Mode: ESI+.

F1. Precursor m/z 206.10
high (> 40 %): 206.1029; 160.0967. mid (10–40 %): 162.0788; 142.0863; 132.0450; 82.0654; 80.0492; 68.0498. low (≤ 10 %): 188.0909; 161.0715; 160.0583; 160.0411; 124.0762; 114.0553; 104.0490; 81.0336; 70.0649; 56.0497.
By mass alone: 104.0490 C7H6N+, 82.0654 C5H8N+, 80.0492 C5H6N+, 70.0649 C4H8N+, 68.0498 C4H6N+, 56.0497 C3H6N+. Retention 12.3 min.

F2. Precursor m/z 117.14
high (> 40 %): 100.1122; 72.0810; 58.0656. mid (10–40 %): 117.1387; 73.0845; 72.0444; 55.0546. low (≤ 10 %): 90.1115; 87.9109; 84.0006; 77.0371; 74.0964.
By mass alone: 100.1122 C6H14N+, 74.0964 C4H12N+, 72.0810 C4H10N+, 58.0656 C3H8N+. Retention 12.2 min.

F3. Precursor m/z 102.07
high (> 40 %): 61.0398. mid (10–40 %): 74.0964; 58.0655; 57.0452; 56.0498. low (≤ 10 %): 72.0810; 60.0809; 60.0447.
Unknown. Retention 12.2 min.

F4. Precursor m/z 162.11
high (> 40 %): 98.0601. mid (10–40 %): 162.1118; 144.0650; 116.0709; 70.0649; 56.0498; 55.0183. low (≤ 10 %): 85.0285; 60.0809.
By mass alone: 116.0709 C5H10NO2+. Retention 12.2 min.

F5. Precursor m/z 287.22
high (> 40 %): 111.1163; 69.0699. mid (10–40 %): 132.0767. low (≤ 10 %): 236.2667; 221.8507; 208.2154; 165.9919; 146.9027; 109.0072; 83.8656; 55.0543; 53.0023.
By mass alone: 69.0699 C5H9+, 55.0543 C4H7+. Retention 12.2 min.

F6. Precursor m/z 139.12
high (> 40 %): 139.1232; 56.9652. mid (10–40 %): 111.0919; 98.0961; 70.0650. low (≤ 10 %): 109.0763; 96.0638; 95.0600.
Not annotated. Retention 12.1 min.

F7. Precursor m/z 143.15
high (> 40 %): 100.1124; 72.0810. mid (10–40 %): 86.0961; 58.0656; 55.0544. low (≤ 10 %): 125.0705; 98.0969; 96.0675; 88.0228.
The ion at 72.0810 would be the monomer if this is a proton-bound dimer. Retention 12.3 min.

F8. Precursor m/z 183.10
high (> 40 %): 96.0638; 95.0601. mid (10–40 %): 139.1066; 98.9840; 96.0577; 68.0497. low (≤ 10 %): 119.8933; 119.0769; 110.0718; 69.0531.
Not annotated. Retention 12.1 min.

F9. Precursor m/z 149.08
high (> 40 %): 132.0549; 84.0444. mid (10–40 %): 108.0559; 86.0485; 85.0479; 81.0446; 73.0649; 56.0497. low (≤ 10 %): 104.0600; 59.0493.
By mass alone: 84.0444 C4H6NO+, 81.0446 C4H5N2+, 73.0649 C4H9O+, 59.0493 C3H7O+, 56.0497 C3H6N+. Often a marker: 84.0444 (glutamate or glutamine fragment); isomers are possible. Retention 12.4 min.

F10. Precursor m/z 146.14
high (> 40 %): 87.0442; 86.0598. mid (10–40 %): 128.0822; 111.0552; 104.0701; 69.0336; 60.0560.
No annotation. Retention 12.4 min.

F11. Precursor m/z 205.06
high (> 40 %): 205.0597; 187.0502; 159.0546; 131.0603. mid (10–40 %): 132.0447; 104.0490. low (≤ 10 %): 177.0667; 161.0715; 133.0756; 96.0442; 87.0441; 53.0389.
By mass alone: 131.0603 C8H7N2+, 104.0490 C7H6N+, 96.0442 C5H6NO+, 53.0389 C4H5+. Retention 12.3 min.

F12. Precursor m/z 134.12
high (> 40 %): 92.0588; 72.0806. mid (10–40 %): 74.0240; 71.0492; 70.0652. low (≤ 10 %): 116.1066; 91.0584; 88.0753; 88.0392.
No confident match or formula. Retention 12.2 min.

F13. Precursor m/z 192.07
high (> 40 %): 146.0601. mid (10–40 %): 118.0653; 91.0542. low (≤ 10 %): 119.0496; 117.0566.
By mass alone: 118.0653 C8H8N+. Retention 12.2 min.

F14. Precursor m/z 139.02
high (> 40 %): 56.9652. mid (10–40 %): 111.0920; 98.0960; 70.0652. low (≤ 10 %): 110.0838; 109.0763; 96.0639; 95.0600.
No confident match or formula. Retention 12.1 min.

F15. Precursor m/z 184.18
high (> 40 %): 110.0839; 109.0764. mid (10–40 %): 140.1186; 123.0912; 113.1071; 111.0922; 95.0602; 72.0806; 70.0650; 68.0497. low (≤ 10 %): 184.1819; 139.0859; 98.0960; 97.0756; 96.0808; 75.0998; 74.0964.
By mass alone: 140.1186 C7H14N3+, 113.1071 C6H13N2+, 111.0922 C6H11N2+, 97.0756 C5H9N2+, 96.0808 C6H10N+, 72.0806 C4H10N+, 70.0650 C4H8N+, 68.0497 C4H6N+. Often a marker: 70.0650 (proline immonium); isomers are possible. Retention 12.3 min.

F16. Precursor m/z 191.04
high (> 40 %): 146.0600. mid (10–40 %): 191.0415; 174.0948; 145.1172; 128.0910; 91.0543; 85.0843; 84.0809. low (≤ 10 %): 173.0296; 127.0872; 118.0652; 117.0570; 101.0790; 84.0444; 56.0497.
By mass alone: 118.0652 C8H8N+. Retention 12.3 min.

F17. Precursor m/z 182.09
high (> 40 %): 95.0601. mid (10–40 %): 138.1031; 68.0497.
By mass alone: 68.0497 C4H6N+. Retention 12.2 min.

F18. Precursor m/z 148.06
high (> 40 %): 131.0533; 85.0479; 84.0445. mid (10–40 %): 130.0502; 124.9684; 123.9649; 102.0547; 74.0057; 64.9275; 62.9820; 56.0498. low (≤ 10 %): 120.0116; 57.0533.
By mass alone: 130.0502 C5H8NO3+, 102.0547 C4H8NO2+, 84.0445 C4H6NO+, 56.0498 C3H6N+. Often a marker: 84.0445 (glutamate or glutamine fragment); isomers are possible. Retention 12.2 min.

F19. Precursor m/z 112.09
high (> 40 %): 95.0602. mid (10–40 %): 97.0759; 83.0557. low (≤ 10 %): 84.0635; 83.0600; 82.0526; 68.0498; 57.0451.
Not annotated. Retention 12.1 min.

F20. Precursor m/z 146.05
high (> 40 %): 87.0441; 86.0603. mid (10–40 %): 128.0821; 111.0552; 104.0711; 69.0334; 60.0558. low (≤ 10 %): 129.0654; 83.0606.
By mass alone: 86.0603 C4H8NO+, 69.0334 C4H5O+. Retention 12.4 min.

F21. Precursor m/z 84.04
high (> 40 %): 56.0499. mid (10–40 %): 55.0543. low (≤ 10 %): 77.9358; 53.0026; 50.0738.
Not annotated. Retention 12.3 min.

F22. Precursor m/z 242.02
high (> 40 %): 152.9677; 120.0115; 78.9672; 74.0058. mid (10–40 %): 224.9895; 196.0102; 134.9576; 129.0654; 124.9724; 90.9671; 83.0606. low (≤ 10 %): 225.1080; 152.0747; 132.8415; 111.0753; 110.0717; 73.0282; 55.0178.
By mass alone: 73.0282 C3H5O2+. Retention 12.3 min.

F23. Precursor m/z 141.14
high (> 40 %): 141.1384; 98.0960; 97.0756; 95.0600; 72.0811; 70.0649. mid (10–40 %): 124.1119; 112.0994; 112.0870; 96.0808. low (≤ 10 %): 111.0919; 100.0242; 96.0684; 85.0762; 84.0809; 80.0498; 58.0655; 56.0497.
By mass alone: 124.1119 C8H14N+, 98.0960 C6H12N+, 97.0756 C5H9N2+, 96.0808 C6H10N+, 85.0762 C4H9N2+, 84.0809 C5H10N+, 72.0811 C4H10N+, 70.0649 C4H8N+. Often a marker: 70.0649 (proline immonium); isomers are possible. Retention 12.2 min.

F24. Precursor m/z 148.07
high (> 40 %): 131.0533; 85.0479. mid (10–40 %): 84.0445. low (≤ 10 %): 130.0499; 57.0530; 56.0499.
Not annotated. Retention 12.3 min.

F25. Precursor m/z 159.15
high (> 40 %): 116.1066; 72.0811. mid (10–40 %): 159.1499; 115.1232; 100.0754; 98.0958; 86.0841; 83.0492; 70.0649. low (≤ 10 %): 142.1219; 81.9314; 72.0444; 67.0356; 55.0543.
By mass alone: 116.1066 C6H14NO+, 115.1232 C6H15N2+, 100.0754 C5H10NO+, 72.0811 C4H10N+, 70.0649 C4H8N+, 55.0543 C4H7+. Often a marker: 70.0649 (proline immonium); isomers are possible. Retention 12.4 min.

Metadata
Species: Homo sapiens
MS platform: Q Exactive
Study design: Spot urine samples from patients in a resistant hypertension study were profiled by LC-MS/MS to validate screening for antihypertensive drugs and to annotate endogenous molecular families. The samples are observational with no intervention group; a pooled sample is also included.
This injection: smoking: ExSmoker; material: urine; extract: chloroform/methanol/water (1:3:1); method: pHILIC, Q Exactive, positive mode MS/MS; clinical group: resistant hypertension patients
Title: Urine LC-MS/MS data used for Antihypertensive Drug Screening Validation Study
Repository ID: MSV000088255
